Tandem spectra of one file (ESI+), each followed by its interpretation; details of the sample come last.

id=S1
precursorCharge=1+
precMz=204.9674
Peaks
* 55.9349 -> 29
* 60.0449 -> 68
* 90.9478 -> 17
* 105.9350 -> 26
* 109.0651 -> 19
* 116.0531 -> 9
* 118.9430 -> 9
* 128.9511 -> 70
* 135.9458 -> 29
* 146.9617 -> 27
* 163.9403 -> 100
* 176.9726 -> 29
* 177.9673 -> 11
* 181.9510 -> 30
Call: Reads as inorganic or metal-containing ion. It comes off at 7 s.

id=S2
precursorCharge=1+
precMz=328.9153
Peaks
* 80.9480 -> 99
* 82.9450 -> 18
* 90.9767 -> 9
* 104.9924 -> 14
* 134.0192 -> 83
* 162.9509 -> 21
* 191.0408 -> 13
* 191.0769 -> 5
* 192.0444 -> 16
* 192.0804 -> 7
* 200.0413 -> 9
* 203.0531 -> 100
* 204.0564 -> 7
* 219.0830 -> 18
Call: Reads as inorganic or metal-containing ion. A better scan would help confirm this. It comes off at 14 s.

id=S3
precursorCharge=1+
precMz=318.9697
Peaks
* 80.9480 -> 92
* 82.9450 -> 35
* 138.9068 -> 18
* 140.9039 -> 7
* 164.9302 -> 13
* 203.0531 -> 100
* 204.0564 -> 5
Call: Reads as inorganic or metal-containing ion. A better scan would help confirm this. It comes off at 18 s.

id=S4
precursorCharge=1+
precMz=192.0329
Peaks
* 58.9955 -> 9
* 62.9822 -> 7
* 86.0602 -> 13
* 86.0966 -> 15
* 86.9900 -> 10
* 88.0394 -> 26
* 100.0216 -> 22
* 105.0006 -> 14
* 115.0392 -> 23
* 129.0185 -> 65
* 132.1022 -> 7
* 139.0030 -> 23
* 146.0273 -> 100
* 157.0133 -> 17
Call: Losses from the precursor: CH2O2 to 146.0273. Assigned ions: 146.0273 C5H8NO2S+, 129.0185 C5H5O4+, 115.0392 C5H7O3+, 105.0006 C3H5O2S+, 100.0216 C4H6NS+, 88.0394 C3H6NO2+. Likely formula C6H9NO4S ([M+H]+, ion C6H10NO4S+). Likely class: Carboxylic acids and derivatives. It comes off at 22 s.
Possible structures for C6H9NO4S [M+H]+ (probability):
2-methyl-1,3-thiazolidine-2,4-dicarboxylic acid, CC1(C(=O)O)NC(C(=O)O)CS1 0.45
2-(carboxymethyl)-1,3-thiazolidine-4-carboxylic acid, O=C(O)CC1NC(C(=O)O)CS1 0.16
thiomorpholine-3,5-dicarboxylic acid, O=C(O)C1CSCC(C(=O)O)N1 0.07
none of these 0.32

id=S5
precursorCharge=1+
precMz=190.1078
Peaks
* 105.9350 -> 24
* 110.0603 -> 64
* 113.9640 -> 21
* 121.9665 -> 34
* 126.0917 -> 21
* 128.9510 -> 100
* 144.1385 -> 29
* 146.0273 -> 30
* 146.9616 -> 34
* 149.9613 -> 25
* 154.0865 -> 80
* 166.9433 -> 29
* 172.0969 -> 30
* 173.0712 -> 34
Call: Losses from the precursor: H2O to 172.0969, 2 H2O to 154.0865, CH2O2 + H2O to 126.0917. The ion is C8H16NO4+. A better scan would help confirm this. Some main peaks are unassigned, so the spectrum may be mixed. It comes off at 27 s.

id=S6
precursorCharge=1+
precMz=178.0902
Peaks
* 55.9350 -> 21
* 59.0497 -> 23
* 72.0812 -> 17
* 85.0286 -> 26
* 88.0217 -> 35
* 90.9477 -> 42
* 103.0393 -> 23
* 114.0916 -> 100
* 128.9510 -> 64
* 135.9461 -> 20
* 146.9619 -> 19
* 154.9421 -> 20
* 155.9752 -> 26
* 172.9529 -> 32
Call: Low-mass fragments fit 114.0916 C6H12NO+, 72.0812 C4H10N+, 59.0497 C3H7O+. It comes off at 36 s.

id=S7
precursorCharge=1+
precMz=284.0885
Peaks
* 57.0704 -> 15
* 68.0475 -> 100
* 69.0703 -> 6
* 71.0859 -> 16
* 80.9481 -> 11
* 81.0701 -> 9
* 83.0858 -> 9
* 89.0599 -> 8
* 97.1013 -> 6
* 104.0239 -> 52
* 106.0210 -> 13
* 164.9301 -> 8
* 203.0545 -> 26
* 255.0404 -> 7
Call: Losses from the precursor: C6H12O6 to 104.0239. Low-mass fragments fit 81.0701 C6H9+, 71.0859 C5H11+, 57.0704 C4H9+. It comes off at 39 s.

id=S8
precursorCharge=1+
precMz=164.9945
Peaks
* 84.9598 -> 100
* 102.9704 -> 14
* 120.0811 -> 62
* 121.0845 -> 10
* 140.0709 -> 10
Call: No annotation. It comes off at 56 s.

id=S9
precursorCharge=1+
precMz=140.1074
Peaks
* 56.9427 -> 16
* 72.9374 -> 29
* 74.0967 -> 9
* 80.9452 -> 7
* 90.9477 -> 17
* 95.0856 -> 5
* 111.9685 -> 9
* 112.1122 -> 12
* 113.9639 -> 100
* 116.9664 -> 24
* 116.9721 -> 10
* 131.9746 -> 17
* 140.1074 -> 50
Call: Losses from the precursor: CO to 112.1122. The ion is C8H14NO+. This ion alone may not settle the call. Some main peaks are unassigned, so the spectrum may be mixed. It comes off at 57 s.

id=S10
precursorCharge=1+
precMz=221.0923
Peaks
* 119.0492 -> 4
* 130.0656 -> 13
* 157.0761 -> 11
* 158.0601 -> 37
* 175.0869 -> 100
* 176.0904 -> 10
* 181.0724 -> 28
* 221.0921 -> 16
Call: Losses from the precursor: CH2O2 to 175.0869, CH2O2 + H2O to 157.0761. Peaks explained: 175.0869 C10H11N2O+, 158.0601 C10H8NO+, 157.0761 C10H9N2+, 130.0656 C9H8N+, 119.0492 C8H7O+. [M+H]+ of C11H12N2O3; best candidate, uncertain: Oxindolylalanine, NC(CC1C(=O)Nc2ccccc21)C(=O)O. It comes off at 62 s.
Possible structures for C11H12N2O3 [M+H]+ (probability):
Oxindolylalanine, NC(CC1C(=O)Nc2ccccc21)C(=O)O 0.60
O=C(O)C1CC2c3ccccc3NOC2N1 0.04
none of these 0.36

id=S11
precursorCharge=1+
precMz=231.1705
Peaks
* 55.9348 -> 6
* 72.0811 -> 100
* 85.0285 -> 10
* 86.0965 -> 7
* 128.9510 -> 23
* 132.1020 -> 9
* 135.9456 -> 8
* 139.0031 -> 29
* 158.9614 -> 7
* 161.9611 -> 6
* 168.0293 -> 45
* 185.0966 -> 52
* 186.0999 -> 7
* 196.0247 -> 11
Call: Assigned ions: 132.1020 C6H14NO2+, 85.0285 C4H5O2+, 72.0811 C4H10N+. Likely formula C11H22N2O3 ([M+H]+, ion C11H23N2O3+). Some main peaks are unassigned, so the spectrum may be mixed. It comes off at 68 s.

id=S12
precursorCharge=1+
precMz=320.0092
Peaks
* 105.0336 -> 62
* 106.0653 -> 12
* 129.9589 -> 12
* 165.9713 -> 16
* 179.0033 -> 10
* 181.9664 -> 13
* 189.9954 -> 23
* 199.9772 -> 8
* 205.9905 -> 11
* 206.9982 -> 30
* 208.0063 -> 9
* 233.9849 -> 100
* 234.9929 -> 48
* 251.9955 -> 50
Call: Likely iron adduct ion: FeC12H12N2O5+. It comes off at 98 s.

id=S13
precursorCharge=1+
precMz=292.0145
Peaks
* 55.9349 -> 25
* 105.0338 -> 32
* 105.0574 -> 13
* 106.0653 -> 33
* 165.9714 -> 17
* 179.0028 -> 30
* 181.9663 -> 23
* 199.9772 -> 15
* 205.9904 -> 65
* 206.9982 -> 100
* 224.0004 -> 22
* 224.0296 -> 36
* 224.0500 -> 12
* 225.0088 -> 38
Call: Likely iron adduct ion: FeC11H12N2O4+. It comes off at 98 s.

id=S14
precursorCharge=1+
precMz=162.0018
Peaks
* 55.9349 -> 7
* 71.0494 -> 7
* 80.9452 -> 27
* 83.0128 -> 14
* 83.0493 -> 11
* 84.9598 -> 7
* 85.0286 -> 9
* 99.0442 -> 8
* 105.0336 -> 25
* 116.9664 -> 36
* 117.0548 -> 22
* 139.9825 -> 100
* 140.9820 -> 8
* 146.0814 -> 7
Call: Low-mass fragments fit 83.0128 C4H3O2+. It comes off at 110 s.

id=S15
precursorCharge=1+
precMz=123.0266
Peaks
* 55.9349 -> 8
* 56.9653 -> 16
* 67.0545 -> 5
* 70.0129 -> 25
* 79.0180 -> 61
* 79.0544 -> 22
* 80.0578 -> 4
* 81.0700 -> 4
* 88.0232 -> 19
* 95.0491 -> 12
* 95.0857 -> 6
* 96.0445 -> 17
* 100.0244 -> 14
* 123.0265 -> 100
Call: Unknown. It comes off at 116 s.

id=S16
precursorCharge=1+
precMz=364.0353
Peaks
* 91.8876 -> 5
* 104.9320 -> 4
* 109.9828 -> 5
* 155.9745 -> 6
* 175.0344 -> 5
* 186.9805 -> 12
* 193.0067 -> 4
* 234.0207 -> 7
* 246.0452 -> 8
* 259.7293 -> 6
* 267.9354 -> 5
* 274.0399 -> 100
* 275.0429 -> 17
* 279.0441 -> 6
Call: No confident match or formula. It comes off at 117 s.

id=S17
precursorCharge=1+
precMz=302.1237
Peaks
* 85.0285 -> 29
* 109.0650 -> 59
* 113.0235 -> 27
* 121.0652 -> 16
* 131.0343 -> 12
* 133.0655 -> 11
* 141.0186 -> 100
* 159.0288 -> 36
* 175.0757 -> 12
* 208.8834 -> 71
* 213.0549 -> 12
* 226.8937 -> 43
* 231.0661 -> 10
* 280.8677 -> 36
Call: Likely P-cresol glucuronide, Cc1ccc(OC2OC(C(=O)O)C(O)C(O)C2O)cc1 or a close isomer (C13H16O7, [M+NH4]+). Likely class: Organooxygen compounds. It comes off at 151 s.
Possible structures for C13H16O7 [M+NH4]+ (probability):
P-cresol glucuronide, Cc1ccc(OC2OC(C(=O)O)C(O)C(O)C2O)cc1 0.19
3,4,5-trihydroxy-6-(3-methylphenoxy)oxane-2-carboxylic acid, Cc1cccc(OC2OC(C(=O)O)C(O)C(O)C2O)c1 (in silico) 0.03
none of these 0.78

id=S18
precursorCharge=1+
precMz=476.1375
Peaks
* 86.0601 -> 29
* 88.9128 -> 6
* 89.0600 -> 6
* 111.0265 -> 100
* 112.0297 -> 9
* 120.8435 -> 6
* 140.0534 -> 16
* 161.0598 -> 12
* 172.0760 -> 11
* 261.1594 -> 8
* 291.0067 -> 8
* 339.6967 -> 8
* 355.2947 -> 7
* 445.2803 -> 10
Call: Low-mass fragments fit 89.0600 C4H9O2+, 86.0601 C4H8NO+. It comes off at 163 s.

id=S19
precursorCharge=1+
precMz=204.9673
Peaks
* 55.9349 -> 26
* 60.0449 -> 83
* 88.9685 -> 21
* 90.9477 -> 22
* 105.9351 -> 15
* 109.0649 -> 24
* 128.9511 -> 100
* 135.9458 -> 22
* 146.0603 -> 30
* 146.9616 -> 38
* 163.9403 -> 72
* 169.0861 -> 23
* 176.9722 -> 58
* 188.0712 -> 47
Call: Likely iron adduct ion: FeC4H7NO5+. A better scan would help confirm this. It comes off at 170 s.

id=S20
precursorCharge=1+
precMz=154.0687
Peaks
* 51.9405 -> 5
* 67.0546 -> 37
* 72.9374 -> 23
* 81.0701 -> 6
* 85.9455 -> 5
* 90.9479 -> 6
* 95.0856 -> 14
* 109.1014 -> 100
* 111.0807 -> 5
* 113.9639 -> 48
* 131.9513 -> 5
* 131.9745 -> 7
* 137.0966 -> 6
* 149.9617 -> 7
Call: Low-mass fragments fit 95.0856 C7H11+, 81.0701 C6H9+, 67.0546 C5H7+. It comes off at 178 s.

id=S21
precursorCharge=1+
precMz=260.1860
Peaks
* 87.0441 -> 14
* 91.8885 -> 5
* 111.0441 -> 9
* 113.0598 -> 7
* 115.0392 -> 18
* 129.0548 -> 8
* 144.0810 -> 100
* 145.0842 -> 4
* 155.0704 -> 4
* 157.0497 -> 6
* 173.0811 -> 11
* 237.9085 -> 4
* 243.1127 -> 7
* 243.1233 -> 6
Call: Fragment formulas: 173.0811 C8H13O4+, 144.0810 C10H10N+, 115.0392 C5H7O3+, 87.0441 C4H7O2+. Ion formula probably C13H26NO4+. It comes off at 184 s.

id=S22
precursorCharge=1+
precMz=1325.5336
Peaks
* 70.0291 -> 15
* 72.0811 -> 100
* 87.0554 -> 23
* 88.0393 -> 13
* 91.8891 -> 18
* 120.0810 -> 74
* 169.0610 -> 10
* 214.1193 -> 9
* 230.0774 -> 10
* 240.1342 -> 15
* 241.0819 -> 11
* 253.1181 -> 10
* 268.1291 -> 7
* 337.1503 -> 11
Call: Low-mass fragments fit 120.0810 C8H10N+, 87.0554 C3H7N2O+, 72.0811 C4H10N+. Commonly read as 120.0810 (phenylalanine immonium), though other structures fit. It comes off at 184 s.

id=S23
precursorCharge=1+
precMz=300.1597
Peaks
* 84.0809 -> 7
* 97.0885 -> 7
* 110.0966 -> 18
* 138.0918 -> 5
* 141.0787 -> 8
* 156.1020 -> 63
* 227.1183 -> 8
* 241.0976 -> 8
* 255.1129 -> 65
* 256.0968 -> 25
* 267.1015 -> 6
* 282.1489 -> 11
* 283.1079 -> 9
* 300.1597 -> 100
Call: Losses from the precursor: H2O to 282.1489. Assigned ions: 256.0968 C15H14NO3+, 156.1020 C8H14NO2+, 110.0966 C7H12N+. Ion formula probably C18H22NO3+. It comes off at 185 s.

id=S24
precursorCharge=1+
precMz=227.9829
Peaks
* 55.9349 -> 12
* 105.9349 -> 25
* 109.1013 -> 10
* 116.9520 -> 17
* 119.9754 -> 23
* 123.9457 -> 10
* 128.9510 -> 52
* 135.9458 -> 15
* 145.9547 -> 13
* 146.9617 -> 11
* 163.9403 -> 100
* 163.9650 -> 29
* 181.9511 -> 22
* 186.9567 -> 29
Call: Likely iron adduct ion: FeC6H8N2O4+. It comes off at 210 s.

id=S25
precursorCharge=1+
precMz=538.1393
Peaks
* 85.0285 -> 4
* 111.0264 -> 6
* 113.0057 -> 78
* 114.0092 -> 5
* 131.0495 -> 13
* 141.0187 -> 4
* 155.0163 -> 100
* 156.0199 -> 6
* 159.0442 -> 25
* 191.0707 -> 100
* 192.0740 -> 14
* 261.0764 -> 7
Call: Not annotated. It comes off at 218 s.

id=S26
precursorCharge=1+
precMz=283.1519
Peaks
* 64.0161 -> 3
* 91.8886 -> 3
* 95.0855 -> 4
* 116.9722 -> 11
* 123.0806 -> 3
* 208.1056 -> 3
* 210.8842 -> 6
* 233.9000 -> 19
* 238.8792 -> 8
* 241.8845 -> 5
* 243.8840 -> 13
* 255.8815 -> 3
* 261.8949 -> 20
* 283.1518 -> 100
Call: The ion is C13H24NaO5+. This ion alone may not settle the call. It comes off at 218 s.

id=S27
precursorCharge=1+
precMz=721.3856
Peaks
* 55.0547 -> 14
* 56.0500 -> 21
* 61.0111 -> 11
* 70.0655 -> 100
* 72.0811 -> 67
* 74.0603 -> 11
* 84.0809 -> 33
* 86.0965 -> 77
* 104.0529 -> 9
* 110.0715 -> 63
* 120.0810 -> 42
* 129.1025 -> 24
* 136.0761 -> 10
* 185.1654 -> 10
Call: Low-mass fragments fit 86.0965 C5H12N+, 72.0811 C4H10N+, 70.0655 C4H8N+. Commonly read as 86.0965 (leucine or isoleucine immonium), 70.0655 (proline immonium), though other structures fit. It comes off at 231 s.

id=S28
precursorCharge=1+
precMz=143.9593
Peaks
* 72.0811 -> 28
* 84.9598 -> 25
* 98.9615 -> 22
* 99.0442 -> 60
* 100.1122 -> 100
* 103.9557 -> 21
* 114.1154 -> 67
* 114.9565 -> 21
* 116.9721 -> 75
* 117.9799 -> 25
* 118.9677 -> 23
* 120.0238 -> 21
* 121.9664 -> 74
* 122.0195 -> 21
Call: No confident match or formula. It comes off at 236 s.

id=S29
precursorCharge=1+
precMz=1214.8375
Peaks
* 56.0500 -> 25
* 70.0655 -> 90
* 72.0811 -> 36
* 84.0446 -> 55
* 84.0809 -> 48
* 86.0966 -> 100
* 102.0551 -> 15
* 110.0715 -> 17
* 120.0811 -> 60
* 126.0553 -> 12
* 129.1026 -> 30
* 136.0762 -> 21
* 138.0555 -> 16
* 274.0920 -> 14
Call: Low-mass fragments fit 120.0811 C8H10N+, 86.0966 C5H12N+, 70.0655 C4H8N+. Commonly read as 120.0811 (phenylalanine immonium), 86.0966 (leucine or isoleucine immonium), 70.0655 (proline immonium), though other structures fit. It comes off at 241 s.

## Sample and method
Organism or sample type: Homo sapiens
Mass spectrometer: Q Exactive
Study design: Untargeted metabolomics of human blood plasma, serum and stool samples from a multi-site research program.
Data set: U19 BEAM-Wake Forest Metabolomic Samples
Tags: Serum, Plasma, Fecal
MassIVE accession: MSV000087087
